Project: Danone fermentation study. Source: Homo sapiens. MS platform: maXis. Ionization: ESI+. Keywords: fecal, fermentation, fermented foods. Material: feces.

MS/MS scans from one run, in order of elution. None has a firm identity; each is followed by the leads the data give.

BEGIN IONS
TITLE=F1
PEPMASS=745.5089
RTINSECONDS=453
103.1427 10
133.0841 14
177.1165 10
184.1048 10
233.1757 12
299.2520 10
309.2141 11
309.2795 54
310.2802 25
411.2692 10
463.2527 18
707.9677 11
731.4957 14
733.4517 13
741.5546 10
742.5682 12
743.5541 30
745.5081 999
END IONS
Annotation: Tentative composition C38H74NaO12+. A better scan would help confirm this.

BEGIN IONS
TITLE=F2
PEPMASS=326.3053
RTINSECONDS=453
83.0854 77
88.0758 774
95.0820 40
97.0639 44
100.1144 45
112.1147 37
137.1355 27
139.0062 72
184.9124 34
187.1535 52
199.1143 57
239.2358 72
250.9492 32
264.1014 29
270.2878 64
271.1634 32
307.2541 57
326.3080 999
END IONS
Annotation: Likely formula C20H39NO2 ([M+H]+, ion C20H40NO2+). Confidence 0.71.
Assigned peaks: 83.0854 C6H11+; 88.0758 C4H10NO+; 97.0639 C6H9O+; 239.2358 C16H31O+ (C4H9NO lost); 326.3080 C20H40NO2+ (precursor)

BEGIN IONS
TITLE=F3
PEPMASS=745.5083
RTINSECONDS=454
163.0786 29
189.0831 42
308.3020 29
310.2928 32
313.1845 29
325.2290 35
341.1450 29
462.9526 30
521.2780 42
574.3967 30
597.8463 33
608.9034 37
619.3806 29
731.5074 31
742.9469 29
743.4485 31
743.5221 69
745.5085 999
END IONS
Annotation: Tentative composition C38H74NaO12+. A better scan would help confirm this.

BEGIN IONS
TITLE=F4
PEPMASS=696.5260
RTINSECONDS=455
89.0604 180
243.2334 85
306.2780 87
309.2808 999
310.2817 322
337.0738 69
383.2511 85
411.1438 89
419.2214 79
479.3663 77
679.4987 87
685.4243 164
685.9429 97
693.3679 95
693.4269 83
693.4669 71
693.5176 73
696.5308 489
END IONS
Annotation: Tentative composition C36H74NO11+.

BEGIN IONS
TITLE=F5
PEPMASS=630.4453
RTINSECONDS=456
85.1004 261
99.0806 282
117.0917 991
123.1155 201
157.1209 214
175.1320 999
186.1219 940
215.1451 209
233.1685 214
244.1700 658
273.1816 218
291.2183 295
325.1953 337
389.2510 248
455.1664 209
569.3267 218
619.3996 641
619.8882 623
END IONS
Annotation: By mass alone: 99.0806 C6H11O+, 85.1004 C6H13+.

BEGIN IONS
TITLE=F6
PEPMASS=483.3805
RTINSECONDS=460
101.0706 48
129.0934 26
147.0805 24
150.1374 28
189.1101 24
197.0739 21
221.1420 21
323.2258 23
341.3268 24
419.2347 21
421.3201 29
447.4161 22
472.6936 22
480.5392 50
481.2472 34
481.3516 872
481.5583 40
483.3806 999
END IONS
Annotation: Ion formula C30H52NaO3+; adduct and structure open. A better scan would help confirm this.

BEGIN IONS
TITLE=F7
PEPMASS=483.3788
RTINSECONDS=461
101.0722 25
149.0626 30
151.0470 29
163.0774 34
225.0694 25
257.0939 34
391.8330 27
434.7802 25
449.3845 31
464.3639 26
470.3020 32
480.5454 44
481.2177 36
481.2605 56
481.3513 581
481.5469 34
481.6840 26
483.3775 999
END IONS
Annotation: Tentative composition C30H52NaO3+. A better scan would help confirm this.

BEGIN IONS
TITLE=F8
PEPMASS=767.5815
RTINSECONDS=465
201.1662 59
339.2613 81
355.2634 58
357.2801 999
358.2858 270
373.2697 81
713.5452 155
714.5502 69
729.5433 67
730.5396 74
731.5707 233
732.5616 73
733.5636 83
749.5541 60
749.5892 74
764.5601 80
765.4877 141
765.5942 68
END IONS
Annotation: Likely formula C48H78O7 ([M+H]+, ion C48H79O7+).
